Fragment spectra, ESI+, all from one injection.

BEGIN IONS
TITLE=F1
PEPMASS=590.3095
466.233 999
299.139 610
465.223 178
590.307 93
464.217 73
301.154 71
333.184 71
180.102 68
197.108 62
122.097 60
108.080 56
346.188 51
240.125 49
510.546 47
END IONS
Fragments with one fitting formula: 122.097 C8H12N+, 108.080 C7H10N+. Retention time: 7.3 min.

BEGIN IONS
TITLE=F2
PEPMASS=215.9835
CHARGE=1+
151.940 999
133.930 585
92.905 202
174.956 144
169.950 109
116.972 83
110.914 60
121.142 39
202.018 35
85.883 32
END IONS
Reads as inorganic or metal-containing ion. Estimated probability 0.80. Retention time: 7.4 min.

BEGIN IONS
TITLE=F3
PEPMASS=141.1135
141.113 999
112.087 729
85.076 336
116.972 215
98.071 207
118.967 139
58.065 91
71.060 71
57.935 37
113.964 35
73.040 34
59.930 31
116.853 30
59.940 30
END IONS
Best ion formula, uncertain: C6H13N4+. Another ion of the same compound would help confirm this. Estimated probability 0.59. Retention time: 7.3 min.
Peak assignments: 141.113 C6H13N4+ (precursor) | 112.087 C5H10N3+ | 98.071 C4H8N3+ | 85.076 C4H9N2+ | 71.060 C3H7N2+ | 58.065 C3H8N+

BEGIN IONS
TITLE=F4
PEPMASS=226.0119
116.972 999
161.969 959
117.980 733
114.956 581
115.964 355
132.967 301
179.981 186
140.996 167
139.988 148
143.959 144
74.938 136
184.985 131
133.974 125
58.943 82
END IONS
Reads as inorganic or metal-containing ion. Estimated probability 0.80. Retention time: 7.5 min.

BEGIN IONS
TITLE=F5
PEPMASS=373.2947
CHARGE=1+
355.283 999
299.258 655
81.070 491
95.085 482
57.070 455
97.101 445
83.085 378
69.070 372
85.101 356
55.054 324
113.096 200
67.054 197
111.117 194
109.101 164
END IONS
Probably MG 18:1;O, C21H40O5, as [M+H]+. Estimated probability 0.79. Retention time: 7.6 min.
Peak assignments: 355.283 C21H39O4+ | 299.258 C18H35O3+ | 113.096 C7H13O+ | 111.117 C8H15+ | 109.101 C8H13+ | 97.101 C7H13+ | 95.085 C7H11+ | 85.101 C6H13+ | 83.085 C6H11+ | 81.070 C6H9+ | 69.070 C5H9+ | 67.054 C5H7+ | 57.070 C4H9+ | 55.054 C4H7+

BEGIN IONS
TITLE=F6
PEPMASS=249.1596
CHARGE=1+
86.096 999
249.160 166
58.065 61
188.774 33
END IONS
Ion C14H21N2O2+, likely [M+H]+ of C14H20N2O2; structure open. Estimated probability 0.72. Retention time: 7.4 min.
Ranked candidates for C14H20N2O2 [M+H]+: N-(4-acetylphenyl)-2-(diethylamino)acetamide, CCN(CC)CC(=O)Nc1ccc(C(C)=O)cc1, p=0.15 | not listed, p=0.85
Peak assignments: 249.160 C14H21N2O2+ (precursor) | 86.096 C5H12N+ | 58.065 C3H8N+

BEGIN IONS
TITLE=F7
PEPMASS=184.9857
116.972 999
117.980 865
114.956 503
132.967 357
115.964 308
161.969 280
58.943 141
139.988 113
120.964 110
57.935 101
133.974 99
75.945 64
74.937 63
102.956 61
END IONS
Reads as inorganic or metal-containing ion. Estimated probability 0.80. Retention time: 7.5 min.

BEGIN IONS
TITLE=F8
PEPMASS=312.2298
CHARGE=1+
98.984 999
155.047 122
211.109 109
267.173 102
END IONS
Ion C14H35NO4P+, likely [M+NH4]+ of C14H31O4P; structure open. Estimated probability 0.72. Retention time: 7.3 min.
Ranked candidates for C14H31O4P [M+NH4]+: dibutyl hexyl phosphate, CCCCCCOP(=O)(OCCCC)OCCCC, p=0.11 | butyl ethyl octyl phosphate, CCCCCCCCOP(=O)(OCC)OCCCC, p=0.04 | not listed, p=0.85
Peak assignments: 267.173 C12H28O4P+ | 211.109 C8H20O4P+ | 155.047 C4H12O4P+ | 98.984 H4O4P+

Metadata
Sample origin: Mus musculus
Acquired on: Q Exactive
Material: feces
Method: Q Exactive
Strain: C57BL/6J
Project: Hyperglycemic Gut Antibiotic Resilience
